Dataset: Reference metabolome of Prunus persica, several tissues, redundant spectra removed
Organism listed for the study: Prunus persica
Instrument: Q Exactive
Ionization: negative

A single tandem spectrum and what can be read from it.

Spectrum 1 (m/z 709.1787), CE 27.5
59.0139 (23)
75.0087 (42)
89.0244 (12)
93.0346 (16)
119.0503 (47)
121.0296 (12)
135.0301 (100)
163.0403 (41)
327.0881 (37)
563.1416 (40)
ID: By mass alone: 93.0346 C6H5O-, 89.0244 C3H5O3-, 75.0087 C2H3O3-, 59.0139 C2H3O2-. Commonly read as 93.0346 (phenolate), though other structures fit. Tentative formulas, best first: C35H33O16-, score 0.49.
